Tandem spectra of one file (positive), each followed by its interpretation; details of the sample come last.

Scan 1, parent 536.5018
{250.251, 19} = C17H32N+
{262.255, 100} = C18H32N+
{263.253, 21}
{264.261, 11}
{280.265, 26} = C18H34NO+
{281.266, 9}
{500.483, 8} = C34H62NO+ loss of 2 H2O
{518.491, 86} = C34H64NO2+ loss of H2O
{519.487, 42}
{520.498, 15}
What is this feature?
Likely formula C34H65NO3 ([M+H]+, ion C34H66NO3+). It comes off at 9.4 min.

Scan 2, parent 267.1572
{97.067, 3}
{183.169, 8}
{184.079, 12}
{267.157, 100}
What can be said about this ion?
The ion is C13H24NaO4+. This scan alone may not settle the call. It comes off at 9.9 min.

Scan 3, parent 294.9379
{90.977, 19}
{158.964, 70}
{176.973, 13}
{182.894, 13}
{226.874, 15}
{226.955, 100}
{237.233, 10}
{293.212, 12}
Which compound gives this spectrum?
Probably not a sample metabolite as such: salt cluster ion, C4O4F6Na3+. It comes off at 9.9 min.

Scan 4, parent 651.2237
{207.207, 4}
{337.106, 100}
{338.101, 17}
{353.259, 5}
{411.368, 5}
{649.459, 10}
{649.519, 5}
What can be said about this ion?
The ion is C36H36NaO10+. This scan alone may not settle the call. It comes off at 9.1 min.

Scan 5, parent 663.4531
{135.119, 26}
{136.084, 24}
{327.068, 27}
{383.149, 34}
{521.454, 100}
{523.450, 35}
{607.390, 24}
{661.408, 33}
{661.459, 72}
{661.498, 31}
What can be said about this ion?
The ion is C42H64O4P+. This scan alone may not settle the call. It comes off at 9.0 min.

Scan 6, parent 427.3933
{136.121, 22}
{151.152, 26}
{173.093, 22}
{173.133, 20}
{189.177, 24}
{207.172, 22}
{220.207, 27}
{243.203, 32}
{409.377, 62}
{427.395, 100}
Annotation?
Ion formula probably C30H51O+. Much of the strong signal is not assigned to this ion. It comes off at 9.2 min.

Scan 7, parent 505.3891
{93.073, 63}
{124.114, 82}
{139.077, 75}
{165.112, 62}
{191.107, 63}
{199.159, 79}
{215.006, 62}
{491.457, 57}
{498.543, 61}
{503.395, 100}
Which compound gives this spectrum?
Low-mass fragments fit 124.114 C8H14N+. Formula: undetermined. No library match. It comes off at 8.8 min.

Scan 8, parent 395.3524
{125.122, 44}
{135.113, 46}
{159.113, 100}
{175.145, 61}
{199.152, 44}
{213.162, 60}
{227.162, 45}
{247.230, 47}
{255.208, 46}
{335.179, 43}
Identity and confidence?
Formula: undetermined. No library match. It comes off at 9.1 min.

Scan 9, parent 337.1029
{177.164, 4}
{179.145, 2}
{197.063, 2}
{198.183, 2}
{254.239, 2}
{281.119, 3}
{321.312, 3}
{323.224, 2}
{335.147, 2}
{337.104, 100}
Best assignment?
Ion formula probably C18H18NaO5+. Another ion of the same compound would help confirm this. It comes off at 8.6 min.

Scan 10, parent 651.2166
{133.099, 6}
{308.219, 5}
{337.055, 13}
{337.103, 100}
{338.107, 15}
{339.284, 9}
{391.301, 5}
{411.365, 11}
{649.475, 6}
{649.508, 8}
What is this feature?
The ion is C36H36NaO10+. This scan alone may not settle the call. It comes off at 9.1 min.

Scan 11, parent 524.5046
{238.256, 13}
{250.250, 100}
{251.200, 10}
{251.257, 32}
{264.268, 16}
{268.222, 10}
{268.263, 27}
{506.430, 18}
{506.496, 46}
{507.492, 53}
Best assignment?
Ion formula probably C33H66NO3+. Much of the strong signal is not assigned to this ion. It comes off at 9.6 min.

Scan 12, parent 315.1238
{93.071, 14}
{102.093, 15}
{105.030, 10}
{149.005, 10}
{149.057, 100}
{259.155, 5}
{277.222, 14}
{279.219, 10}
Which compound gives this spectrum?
Tentatively Diethylene glycol dibenzoate, O=C(OCCOCCOC(=O)c1ccccc1)c1ccccc1 (C18H18O5, [M+H]+). Much of the strong signal is not assigned to this ion. It comes off at 8.6 min.

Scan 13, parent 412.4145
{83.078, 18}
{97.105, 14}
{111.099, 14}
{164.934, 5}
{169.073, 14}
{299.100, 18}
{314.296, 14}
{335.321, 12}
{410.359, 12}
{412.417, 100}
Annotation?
Ion formula probably C26H54NO2+. This scan alone may not settle the call. It comes off at 9.5 min.

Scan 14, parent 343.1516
{105.038, 10}
{142.966, 6}
{163.004, 8}
{163.075, 100} = C10H11O2+ (*CC(C)OC(=O)c1ccccc1)
{164.074, 17}
{184.140, 6}
{199.116, 6}
{289.210, 7}
{341.173, 6}
{341.289, 12}
Identity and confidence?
Likely Di(propylene glycol) dibenzoate, CC(COCC(C)OC(=O)c1ccccc1)OC(=O)c1ccccc1 (C20H22O5, [M+H]+). This scan alone may not settle the call. It comes off at 8.7 min.
Chance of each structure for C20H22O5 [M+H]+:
  0.76 Di(propylene glycol) dibenzoate, CC(COCC(C)OC(=O)c1ccccc1)OC(=O)c1ccccc1
  0.04 2-(2-benzoyloxypropoxy)propyl benzoate, CC(COC(=O)c1ccccc1)OCC(C)OC(=O)c1ccccc1
  0.03 3-(3-benzoyloxypropoxy)propyl benzoate, O=C(OCCCOCCCOC(=O)c1ccccc1)c1ccccc1
  0.17 something else

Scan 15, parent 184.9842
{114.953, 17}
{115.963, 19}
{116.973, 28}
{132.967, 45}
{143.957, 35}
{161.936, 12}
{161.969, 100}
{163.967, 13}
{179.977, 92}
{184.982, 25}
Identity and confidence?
Likely inorganic or metal-containing ion. This scan alone may not settle the call. It comes off at 10.0 min.

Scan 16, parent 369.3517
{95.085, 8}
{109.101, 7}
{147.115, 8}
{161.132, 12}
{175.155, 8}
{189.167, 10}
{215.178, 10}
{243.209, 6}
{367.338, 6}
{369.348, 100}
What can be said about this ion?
Ion formula probably C27H45+. It comes off at 9.6 min.

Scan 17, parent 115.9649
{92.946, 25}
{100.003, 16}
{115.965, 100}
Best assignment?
Likely inorganic or metal-containing ion. This scan alone may not settle the call. It comes off at 10.0 min.

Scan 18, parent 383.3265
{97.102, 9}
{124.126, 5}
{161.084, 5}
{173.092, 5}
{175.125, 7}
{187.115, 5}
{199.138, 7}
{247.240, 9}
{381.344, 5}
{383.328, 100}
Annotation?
Low-mass fragments fit 97.102 C7H13+. Candidate ion formulas, none certain: C22H43N2O3+ (score 0.19, explains 59%). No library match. It comes off at 9.2 min.

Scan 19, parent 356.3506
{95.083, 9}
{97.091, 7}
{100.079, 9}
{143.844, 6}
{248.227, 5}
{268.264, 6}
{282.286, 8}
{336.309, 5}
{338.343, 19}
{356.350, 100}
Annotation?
Ion formula probably C22H46NO2+. It comes off at 8.4 min.

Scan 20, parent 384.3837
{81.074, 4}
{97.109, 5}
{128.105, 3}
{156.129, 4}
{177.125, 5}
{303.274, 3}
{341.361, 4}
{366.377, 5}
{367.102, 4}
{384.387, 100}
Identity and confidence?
The ion is C24H50NO2+. This scan alone may not settle the call. It comes off at 9.0 min.

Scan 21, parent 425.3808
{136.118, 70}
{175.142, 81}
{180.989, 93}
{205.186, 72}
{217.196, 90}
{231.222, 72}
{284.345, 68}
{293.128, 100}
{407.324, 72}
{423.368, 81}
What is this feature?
Ion formula probably C30H49O+. This scan alone may not settle the call. Much of the strong signal is not assigned to this ion. It comes off at 8.7 min.

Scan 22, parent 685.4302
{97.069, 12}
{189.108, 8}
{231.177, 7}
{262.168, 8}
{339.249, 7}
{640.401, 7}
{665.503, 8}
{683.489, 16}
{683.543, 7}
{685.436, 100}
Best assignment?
Ion formula probably C42H63NaO4P+. Another ion of the same compound would help confirm this. It comes off at 8.9 min.

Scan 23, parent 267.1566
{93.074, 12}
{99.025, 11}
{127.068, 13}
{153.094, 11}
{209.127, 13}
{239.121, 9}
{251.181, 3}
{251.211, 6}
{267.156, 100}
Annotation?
Ion formula probably C15H23O4+. This scan alone may not settle the call. It comes off at 9.2 min.

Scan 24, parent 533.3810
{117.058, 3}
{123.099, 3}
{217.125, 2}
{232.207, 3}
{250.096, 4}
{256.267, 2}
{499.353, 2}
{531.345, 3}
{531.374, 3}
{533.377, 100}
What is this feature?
Ion formula probably C30H54NaO6+. Another ion of the same compound would help confirm this. It comes off at 8.6 min.

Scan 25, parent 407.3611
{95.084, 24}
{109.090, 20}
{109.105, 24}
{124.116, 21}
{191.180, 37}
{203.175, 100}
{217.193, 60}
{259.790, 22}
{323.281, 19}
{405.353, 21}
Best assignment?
Candidate ion formulas, none certain: C25H47N2O2+ (score 0.33, explains 63%). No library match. It comes off at 9.0 min.

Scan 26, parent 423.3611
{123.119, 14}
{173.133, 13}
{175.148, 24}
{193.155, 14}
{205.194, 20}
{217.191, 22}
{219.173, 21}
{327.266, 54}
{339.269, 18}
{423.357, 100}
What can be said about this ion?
Candidate ion formulas, none certain: C25H47N2O3+ (score 0.10, explains 61%). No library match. It comes off at 8.4 min.

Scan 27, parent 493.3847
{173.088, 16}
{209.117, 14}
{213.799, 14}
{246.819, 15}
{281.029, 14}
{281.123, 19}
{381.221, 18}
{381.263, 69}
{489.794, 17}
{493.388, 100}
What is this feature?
Ion formula probably C28H54NaO5+. This scan alone may not settle the call. It comes off at 9.5 min.

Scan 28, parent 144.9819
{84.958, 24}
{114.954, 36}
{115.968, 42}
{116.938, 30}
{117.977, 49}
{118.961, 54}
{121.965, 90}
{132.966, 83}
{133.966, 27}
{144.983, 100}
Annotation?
Ion formula probably C5H2N2NaS+. This scan alone may not settle the call. Much of the strong signal is not assigned to this ion. It comes off at 10.0 min.

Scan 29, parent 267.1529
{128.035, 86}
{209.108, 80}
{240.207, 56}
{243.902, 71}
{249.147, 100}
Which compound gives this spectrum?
Ion formula probably C13H24NaO4+. This scan alone may not settle the call. It comes off at 9.1 min.

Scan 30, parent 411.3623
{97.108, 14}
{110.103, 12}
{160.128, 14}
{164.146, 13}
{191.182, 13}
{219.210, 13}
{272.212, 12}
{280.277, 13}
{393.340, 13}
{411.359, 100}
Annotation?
Ion formula probably C29H47O+. This scan alone may not settle the call. It comes off at 9.2 min.

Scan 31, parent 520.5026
{165.053, 14}
{256.258, 12}
{264.174, 9}
{264.235, 22} = C17H30NO+
{264.271, 100} = C18H34N+
{265.268, 24}
{282.277, 14} = C18H36NO+
{283.287, 12}
{490.498, 9} = C33H64NO+ loss of CH2O
{520.509, 57} = precursor
What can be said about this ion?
Ion formula probably C34H66NO2+. Likely class: Sphingolipids. It comes off at 9.9 min.

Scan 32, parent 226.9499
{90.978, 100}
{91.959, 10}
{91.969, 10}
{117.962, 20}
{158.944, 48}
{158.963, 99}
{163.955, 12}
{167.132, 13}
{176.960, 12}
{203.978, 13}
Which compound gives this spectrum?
Probably not a sample metabolite as such: salt cluster ion, C3HO4F3Na3+. This scan alone may not settle the call. It comes off at 9.9 min.

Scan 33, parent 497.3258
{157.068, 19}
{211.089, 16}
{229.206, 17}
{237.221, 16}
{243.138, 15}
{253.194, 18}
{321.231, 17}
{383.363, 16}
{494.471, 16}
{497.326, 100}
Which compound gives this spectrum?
Ion formula probably C29H46NaO5+. Another ion of the same compound would help confirm this. It comes off at 8.8 min.

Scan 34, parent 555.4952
{141.123, 20}
{263.199, 16} = C17H27O2+
{263.239, 15} = C18H31O+
{281.224, 27} = C21H29+
{281.250, 83} = C18H33O2+
{299.257, 100} = C18H35O3+
{300.224, 14}
{300.263, 31}
{537.492, 25} = C34H65O4+ loss of H2O
{553.403, 15}
Identity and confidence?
Ion formula probably C34H67O5+. It comes off at 9.4 min.
Chance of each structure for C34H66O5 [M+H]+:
  0.06 ethyl 2-hexadecanoyloxy-16-hydroxyhexadecanoate, CCCCCCCCCCCCCCCC(=O)OC(CCCCCCCCCCCCCCO)C(=O)OCC
  0.94 something else

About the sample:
Organism or sample type: Homo sapiens
Instrument: maXis
Preparation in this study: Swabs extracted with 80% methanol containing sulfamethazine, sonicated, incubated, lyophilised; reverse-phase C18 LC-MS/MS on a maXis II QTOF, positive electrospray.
Run details: treatment: decomposition of donor body outdoors; extract: 80% methanol; clinical group: deceased; material: skin swab; method: reverse phase C18, positive ESI, maXis II
Title: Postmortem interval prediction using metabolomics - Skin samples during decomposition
